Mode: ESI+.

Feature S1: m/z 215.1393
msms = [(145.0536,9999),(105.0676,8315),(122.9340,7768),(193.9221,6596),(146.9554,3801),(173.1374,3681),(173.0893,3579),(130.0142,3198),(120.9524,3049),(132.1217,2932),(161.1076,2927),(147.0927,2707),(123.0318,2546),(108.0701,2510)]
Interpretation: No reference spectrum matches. Formula: undetermined. Losses from the precursor: 3 H2O to 161.1076. Retention time: 25.7 min.

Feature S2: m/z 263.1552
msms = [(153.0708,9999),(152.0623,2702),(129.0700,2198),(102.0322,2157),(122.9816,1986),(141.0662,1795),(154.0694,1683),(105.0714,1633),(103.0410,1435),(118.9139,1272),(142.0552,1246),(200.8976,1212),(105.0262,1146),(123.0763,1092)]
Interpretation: Tentative composition C18H19N2+. Some main peaks are unassigned, so the spectrum may be mixed. Retention time: 25.8 min.

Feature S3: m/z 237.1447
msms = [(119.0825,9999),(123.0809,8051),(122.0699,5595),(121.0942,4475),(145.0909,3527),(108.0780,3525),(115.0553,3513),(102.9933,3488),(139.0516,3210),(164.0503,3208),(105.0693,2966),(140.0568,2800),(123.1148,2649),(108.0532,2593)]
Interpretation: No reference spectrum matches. Formula: undetermined. Retention time: 25.7 min.

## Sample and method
Listed for the study as a whole: rat, mouse
Instrument: 6530 QTOF/MS
Preparation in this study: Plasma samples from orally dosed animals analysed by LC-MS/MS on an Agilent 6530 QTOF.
Run details: material: plasma; time: 4 h
Data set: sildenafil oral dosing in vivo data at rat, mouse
Tags: sildenafil, in vivo, oral dosing, rat, mouse
Repository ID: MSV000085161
